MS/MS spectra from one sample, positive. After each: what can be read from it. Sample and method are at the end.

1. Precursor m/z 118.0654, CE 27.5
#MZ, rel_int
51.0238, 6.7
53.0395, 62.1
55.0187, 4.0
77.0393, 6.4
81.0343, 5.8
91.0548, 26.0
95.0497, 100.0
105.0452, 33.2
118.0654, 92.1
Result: Best ion formula, uncertain: C8H8N+.

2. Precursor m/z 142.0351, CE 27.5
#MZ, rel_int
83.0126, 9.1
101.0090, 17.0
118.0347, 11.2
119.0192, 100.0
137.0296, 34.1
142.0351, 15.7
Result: Likely magnesium adduct ion: MgC4H8NO3+. Confidence 0.95.

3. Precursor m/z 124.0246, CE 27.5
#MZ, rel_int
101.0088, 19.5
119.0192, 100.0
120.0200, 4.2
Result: Likely magnesium adduct ion: MgC4H6NO2+. Confidence 0.91.

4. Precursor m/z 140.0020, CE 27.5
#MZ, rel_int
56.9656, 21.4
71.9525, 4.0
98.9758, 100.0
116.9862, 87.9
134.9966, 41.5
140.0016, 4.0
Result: Reads as inorganic or metal-containing ion. Confidence 0.80.

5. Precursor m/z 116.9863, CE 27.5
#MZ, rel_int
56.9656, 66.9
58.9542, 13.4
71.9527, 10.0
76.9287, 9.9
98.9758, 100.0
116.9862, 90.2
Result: Reads as inorganic or metal-containing ion. Confidence 0.80.

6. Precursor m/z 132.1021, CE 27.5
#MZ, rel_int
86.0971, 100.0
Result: Tentatively Leucine, CC(C)CC(N)C(=O)O or a related isomer (C6H13NO2, [M+H]+). Likely class: Carboxylic acids and derivatives. Confidence 0.56.
Peak assignments: m/z 86.0971 C5H12N+ (CH2O2 lost)
Structure candidates for C6H13NO2 [M+H]+, most likely first: Leucine, CC(C)CC(N)C(=O)O, p=0.56 | Isoleucine, CCC(C)C(N)C(=O)O, p=0.08 | not listed, p=0.36

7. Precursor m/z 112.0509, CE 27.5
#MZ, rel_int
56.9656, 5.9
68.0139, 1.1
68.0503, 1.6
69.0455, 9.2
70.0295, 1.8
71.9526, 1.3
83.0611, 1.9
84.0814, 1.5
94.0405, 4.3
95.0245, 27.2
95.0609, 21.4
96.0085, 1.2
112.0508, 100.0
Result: Tentatively Cytosine, N=c1ccnc(O)[nH]1 (C4H5N3O, [M+H]+). Likely class: Diazines. Confidence 0.60.
Peak assignments: m/z 68.0139 C3H2NO+ (CH4N2 lost) | m/z 69.0455 C3H5N2+ (HNCO lost) | m/z 70.0295 C3H4NO+ (CH2N2 lost) | m/z 94.0405 C4H4N3+ (H2O lost) | m/z 95.0245 C4H3N2O+ (NH3 lost) | m/z 112.0508 C4H6N3O+ (precursor)
Structure candidates for C4H5N3O [M+H]+, most likely first: Cytosine, N=c1ccnc(O)[nH]1, p=0.60 | Isocytosine, Nc1nc(=O)cc[nH]1, p=0.03 | not listed, p=0.37

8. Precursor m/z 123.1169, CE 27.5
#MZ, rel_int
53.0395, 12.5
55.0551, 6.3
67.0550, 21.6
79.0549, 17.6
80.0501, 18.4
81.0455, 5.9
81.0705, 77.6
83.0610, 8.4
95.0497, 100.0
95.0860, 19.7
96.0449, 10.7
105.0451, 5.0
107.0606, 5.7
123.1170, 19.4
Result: Best ion formula, uncertain: C9H15+. This spectrum alone may not be enough to confirm it. Confidence 0.84.
Peak assignments: m/z 53.0395 C4H5+ (C5H10 lost) | m/z 55.0551 C4H7+ (C5H8 lost) | m/z 67.0550 C5H7+ (C4H8 lost) | m/z 79.0549 C6H7+ (C3H8 lost) | m/z 81.0705 C6H9+ (C3H6 lost) | m/z 95.0860 C7H11+ (C2H4 lost) | m/z 123.1170 C9H15+ (precursor)

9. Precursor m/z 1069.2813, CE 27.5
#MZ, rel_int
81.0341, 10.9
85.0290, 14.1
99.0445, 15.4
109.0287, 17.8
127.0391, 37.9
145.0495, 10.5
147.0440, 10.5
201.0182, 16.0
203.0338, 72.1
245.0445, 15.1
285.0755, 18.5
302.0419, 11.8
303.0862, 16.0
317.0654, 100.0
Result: Best ion formula, uncertain: C50H53O26+. Confidence 0.82.
Peak assignments: m/z 81.0341 C5H5O+ | m/z 85.0290 C4H5O2+ | m/z 99.0445 C5H7O2+ | m/z 109.0287 C6H5O2+ | m/z 127.0391 C6H7O3+ | m/z 145.0495 C6H9O4+ | m/z 147.0440 C9H7O2+ | m/z 203.0338 C11H7O4+ | m/z 245.0445 C13H9O5+ | m/z 285.0755 C16H13O5+ | m/z 302.0419 C15H10O7+• | m/z 303.0862 C16H15O6+ | m/z 317.0654 C16H13O7+

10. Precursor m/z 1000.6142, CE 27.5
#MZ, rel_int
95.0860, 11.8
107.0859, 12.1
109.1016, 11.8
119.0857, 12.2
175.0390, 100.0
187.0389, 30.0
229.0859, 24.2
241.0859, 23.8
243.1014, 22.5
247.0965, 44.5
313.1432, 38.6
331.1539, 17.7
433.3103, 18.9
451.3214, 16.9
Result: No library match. No confident formula. Fragments with one fitting formula: 119.0857 C9H11+, 109.1016 C8H13+, 107.0859 C8H11+, 95.0860 C7H11+.

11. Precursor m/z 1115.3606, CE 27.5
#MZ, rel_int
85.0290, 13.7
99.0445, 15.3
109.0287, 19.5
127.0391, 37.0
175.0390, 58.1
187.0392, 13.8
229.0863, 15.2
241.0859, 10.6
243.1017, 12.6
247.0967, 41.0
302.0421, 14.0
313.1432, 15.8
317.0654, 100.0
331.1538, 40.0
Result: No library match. No confident formula. Fragments with one fitting formula: 127.0391 C6H7O3+, 109.0287 C6H5O2+, 99.0445 C5H7O2+.

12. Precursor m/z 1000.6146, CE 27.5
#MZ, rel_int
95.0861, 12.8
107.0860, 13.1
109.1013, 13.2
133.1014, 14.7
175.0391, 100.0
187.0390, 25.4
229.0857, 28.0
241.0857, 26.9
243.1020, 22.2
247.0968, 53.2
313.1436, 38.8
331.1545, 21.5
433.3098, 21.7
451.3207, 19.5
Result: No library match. No confident formula. Fragments with one fitting formula: 133.1014 C10H13+, 109.1013 C8H13+, 107.0860 C8H11+, 95.0861 C7H11+.

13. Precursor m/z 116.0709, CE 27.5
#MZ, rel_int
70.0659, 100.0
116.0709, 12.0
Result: Best structure, with high confidence: Proline, O=C(O)C1CCCN1 (C5H9NO2, [M+H]+). Likely class: Carboxylic acids and derivatives. Confidence 0.92.
Peak assignments: m/z 70.0659 C4H8N+ pyrrolinium (proline/pyrrolidine immonium) | m/z 116.0709 C5H10NO2+ (precursor)
Structure candidates for C5H9NO2 [M+H]+, most likely first: Proline, O=C(O)C1CCCN1, p=0.92 | not listed, p=0.08

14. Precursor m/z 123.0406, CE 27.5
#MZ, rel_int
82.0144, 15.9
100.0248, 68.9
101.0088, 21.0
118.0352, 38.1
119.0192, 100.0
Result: Likely magnesium adduct ion: MgC4H7N2O+. Confidence 0.82.

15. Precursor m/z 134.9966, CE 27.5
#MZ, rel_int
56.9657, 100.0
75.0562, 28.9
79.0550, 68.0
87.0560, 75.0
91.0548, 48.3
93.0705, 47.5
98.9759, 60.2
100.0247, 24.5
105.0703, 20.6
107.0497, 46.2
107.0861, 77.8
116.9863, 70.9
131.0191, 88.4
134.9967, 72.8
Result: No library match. No confident formula. Losses from the precursor: H2O to 116.9863, 2 H2O to 98.9759.

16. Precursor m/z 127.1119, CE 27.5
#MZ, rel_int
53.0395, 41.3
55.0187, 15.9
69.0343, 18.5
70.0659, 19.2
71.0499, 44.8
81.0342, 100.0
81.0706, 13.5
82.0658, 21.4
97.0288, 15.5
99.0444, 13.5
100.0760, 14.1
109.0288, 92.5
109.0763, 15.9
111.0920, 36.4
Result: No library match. No confident formula. Losses from the precursor: C2H6O to 81.0706, C4H8 to 71.0499. Fragments with one fitting formula: 111.0920 C6H11N2+.

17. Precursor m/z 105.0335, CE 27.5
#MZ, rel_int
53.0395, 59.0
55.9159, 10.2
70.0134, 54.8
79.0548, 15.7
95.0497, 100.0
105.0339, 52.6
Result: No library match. No confident formula.

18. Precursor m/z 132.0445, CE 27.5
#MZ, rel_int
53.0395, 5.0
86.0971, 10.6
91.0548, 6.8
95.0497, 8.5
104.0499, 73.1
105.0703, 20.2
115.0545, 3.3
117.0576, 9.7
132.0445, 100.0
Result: Best ion formula, uncertain: C8H6NO+. This spectrum alone may not be enough to confirm it. Confidence 0.69.
Peak assignments: m/z 104.0499 C7H6N+ (CO lost) | m/z 132.0445 C8H6NO+ (precursor)

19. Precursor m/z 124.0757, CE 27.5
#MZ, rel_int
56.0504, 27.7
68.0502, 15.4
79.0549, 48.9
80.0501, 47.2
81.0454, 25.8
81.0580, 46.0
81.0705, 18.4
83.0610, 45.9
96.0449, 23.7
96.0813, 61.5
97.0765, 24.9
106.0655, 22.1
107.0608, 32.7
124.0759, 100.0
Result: Best ion formula, uncertain: C7H10NO+. This spectrum alone may not be enough to confirm it. Confidence 0.84.
Peak assignments: m/z 56.0504 C3H6N+ (C4H4O lost) | m/z 68.0502 C4H6N+ (C3H4O lost) | m/z 79.0549 C6H7+ (CH3NO lost) | m/z 80.0501 C5H6N+ (C2H4O lost) | m/z 81.0705 C6H9+ (HNCO lost) | m/z 96.0449 C5H6NO+ (C2H4 lost) | m/z 96.0813 C6H10N+ (CO lost) | m/z 106.0655 C7H8N+ (H2O lost) | m/z 124.0759 C7H10NO+ (precursor)

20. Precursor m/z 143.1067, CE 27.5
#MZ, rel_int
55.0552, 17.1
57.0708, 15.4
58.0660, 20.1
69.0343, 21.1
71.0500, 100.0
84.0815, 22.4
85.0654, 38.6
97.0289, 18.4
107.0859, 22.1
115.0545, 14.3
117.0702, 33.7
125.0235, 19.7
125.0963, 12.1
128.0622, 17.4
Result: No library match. No confident formula. Losses from the precursor: H2O to 125.0963, 2 H2O to 107.0859. Fragments with one fitting formula: 125.0963 C8H13O+.

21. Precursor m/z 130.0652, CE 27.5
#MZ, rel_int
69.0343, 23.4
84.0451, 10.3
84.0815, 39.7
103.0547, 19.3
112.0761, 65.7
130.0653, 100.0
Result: Best ion formula, uncertain: C9H8N+. This spectrum alone may not be enough to confirm it. Much of the strong signal is not assigned to this ion.

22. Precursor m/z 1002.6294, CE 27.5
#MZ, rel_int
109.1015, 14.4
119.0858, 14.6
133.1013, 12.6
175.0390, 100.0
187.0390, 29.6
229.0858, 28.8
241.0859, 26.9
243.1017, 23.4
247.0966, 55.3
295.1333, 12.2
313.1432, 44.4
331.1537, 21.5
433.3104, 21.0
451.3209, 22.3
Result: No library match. No confident formula. Fragments with one fitting formula: 133.1013 C10H13+, 119.0858 C9H11+, 109.1015 C8H13+.

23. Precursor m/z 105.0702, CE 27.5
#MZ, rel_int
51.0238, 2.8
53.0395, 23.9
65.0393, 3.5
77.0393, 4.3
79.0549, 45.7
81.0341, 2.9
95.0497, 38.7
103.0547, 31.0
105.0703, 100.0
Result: The ion is C8H9+.

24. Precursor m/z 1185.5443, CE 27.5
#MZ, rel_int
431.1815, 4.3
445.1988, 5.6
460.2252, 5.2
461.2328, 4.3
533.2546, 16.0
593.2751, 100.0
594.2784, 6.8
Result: Best ion formula, uncertain: C70H73N8O10+. Much of the strong signal is not assigned to this ion.

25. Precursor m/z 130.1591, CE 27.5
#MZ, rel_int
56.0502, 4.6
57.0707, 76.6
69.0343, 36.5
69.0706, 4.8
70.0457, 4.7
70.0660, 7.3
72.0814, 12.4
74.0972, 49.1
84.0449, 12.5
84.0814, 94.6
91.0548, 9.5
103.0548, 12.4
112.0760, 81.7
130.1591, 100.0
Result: The ion is C8H20N+.

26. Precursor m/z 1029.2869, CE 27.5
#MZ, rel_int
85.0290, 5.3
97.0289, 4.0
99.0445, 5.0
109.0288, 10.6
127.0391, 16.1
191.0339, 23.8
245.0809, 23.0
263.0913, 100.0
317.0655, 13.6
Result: Best ion formula, uncertain: C48H53O25+. Confidence 0.58.
Peak assignments: m/z 85.0290 C4H5O2+ | m/z 97.0289 C5H5O2+ | m/z 99.0445 C5H7O2+ | m/z 109.0288 C6H5O2+ | m/z 127.0391 C6H7O3+ | m/z 191.0339 C10H7O4+ | m/z 245.0809 C14H13O4+ | m/z 263.0913 C14H15O5+ | m/z 317.0655 C16H13O7+

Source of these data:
Study organism: Citrus trifoliata
Acquired on: Q Exactive
Data set: Reference metabolome of Citrus trifoliata, several tissues, redundant spectra removed
